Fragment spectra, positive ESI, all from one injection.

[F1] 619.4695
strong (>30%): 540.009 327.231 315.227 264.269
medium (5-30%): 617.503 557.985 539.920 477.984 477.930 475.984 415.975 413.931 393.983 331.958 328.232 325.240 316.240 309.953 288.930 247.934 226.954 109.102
Fragments with one fitting formula: 109.102 C8H13+. tR 9.6 min.

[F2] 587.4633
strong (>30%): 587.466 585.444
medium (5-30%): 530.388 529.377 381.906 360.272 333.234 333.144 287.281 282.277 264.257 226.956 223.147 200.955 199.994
Composition C35H64NaO5+; not identified further. This scan alone may not settle the call. tR 9.6 min.

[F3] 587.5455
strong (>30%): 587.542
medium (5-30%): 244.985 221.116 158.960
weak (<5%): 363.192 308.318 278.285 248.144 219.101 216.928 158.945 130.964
Reads as inorganic or metal-containing ion. This scan alone may not settle the call. Confidence 0.78. tR 10.6 min.

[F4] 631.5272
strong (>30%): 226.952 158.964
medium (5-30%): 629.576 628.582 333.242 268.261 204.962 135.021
Reads as inorganic or metal-containing ion. This scan alone may not settle the call. Confidence 0.78. tR 10.5 min.

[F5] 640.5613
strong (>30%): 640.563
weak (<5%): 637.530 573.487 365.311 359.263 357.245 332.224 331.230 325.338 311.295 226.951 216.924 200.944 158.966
Tentative composition C40H75NNaO3+. Another ion of the same compound would help confirm this. tR 10.0 min.

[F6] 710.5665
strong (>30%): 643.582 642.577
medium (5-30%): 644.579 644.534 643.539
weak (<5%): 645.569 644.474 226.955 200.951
Tentative composition C43H77NNaO5+. Another ion of the same compound would help confirm this. Confidence 0.63. tR 10.6 min.

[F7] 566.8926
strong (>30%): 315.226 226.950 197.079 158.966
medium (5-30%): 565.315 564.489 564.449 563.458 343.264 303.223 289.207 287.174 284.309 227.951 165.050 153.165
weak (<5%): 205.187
Likely salt cluster ion: C8O8F12Na5+. Confidence 0.86. tR 9.7 min.

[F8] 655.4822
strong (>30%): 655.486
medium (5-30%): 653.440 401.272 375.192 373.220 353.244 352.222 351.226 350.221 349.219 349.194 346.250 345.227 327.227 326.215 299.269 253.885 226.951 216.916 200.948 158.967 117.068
Tentative composition C39H68NaO6+. This scan alone may not settle the call. tR 9.1 min.

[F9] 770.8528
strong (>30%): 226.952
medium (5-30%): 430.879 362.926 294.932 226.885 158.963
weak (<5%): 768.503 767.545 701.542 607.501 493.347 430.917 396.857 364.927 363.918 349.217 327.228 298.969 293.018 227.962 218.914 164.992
Likely salt cluster ion: C11H7O18F6Na10+. Confidence 0.90. tR 10.2 min.

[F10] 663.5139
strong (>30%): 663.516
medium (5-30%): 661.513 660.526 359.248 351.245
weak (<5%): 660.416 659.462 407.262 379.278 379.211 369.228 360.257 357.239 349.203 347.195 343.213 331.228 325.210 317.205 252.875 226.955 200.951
Tentative composition C38H72NaO7+. Another ion of the same compound would help confirm this. tR 9.2 min.

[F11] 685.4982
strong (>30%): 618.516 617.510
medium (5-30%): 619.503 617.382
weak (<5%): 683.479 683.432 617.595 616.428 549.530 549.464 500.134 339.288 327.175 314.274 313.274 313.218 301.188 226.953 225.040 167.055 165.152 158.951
Reads as inorganic or metal-containing ion. Confidence 0.80. tR 10.4 min.

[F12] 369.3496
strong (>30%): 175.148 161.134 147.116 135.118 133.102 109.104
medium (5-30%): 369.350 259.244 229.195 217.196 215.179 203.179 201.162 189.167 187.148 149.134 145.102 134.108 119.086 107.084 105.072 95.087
Assigned ions: 147.116 C11H15+, 135.118 C10H15+, 133.102 C10H13+. [M+H-2H2O]+ of C27H48O2; a weak lead is 5beta-cholestane-3alpha,7alpha-diol, CC(C)CCCC(C)C1CCC2C3C(O)CC4CC(O)CCC4(C)C3CCC12C or something close to it. Confidence 0.51. tR 9.2 min.
Possible structures for C27H48O2 [M+H-2H2O]+ (probability): 0.13 5-beta-cholestan-3-beta,6-beta-diol, CC(C)CCCC(C)C1CCC2C3CC(O)C4CC(O)CCC4(C)C3CCC12C; 0.06 CC(C)CCCC(C)C1CCC2C3CCC4CC(O)CC(O)C4(C)C3CCC12C; 0.05 5beta-cholestane-3alpha,7alpha-diol, CC(C)CCCC(C)C1CCC2C3C(O)CC4CC(O)CCC4(C)C3CCC12C; 0.05 5alpha-Hydroxycholesterol, CC(C)CCCC(C)C1CCC2C3CCC4(O)CC(O)CCC4(C)C3CCC12C; 0.71 none of these

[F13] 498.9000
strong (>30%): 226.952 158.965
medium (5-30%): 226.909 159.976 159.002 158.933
Reads as inorganic or metal-containing ion. Confidence 0.80. tR 10.3 min.

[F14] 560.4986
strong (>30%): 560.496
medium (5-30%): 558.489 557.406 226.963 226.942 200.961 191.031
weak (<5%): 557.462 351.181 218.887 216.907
Composition C34H67NNaO3+; not identified further. Another ion of the same compound would help confirm this. tR 9.4 min.

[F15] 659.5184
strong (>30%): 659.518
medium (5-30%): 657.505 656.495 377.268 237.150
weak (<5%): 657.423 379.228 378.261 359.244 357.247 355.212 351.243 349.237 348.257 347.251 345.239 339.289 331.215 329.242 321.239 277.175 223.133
Tentative composition C39H72NaO6+. This scan alone may not settle the call. tR 9.2 min.

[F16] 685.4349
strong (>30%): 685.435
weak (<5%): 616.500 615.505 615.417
Tentative composition C42H63NaO4P+. Another ion of the same compound would help confirm this. tR 9.8 min.

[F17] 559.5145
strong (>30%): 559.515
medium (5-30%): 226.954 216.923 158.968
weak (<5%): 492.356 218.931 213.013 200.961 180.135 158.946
Reads as inorganic or metal-containing ion. Confidence 0.80. tR 9.9 min.

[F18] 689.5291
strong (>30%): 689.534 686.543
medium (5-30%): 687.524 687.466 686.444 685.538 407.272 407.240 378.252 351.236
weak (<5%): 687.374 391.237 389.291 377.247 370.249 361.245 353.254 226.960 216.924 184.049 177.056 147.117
Tentative composition C40H74NaO7+. This scan alone may not settle the call. tR 9.2 min.

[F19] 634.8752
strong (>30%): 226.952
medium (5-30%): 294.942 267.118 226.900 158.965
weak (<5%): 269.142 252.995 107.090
Reads as inorganic or metal-containing ion. Confidence 0.80. tR 10.1 min.

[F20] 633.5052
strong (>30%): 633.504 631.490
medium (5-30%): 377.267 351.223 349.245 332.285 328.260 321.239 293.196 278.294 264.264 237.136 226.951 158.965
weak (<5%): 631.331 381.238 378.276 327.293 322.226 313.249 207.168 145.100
Composition C37H70NaO6+; not identified further. This scan alone may not settle the call. tR 9.2 min.

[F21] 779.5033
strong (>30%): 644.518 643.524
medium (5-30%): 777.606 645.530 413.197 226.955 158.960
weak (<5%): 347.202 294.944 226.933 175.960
Tentative composition C42H77KO8P+. Another ion of the same compound would help confirm this. Confidence 0.57. tR 10.3 min.

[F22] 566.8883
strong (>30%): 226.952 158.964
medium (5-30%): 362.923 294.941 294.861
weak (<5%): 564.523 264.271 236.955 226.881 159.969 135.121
Reads as inorganic or metal-containing ion. Confidence 0.80. tR 9.1 min.

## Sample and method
Source given for the study: animalia
Acquired on: maXis
Preparation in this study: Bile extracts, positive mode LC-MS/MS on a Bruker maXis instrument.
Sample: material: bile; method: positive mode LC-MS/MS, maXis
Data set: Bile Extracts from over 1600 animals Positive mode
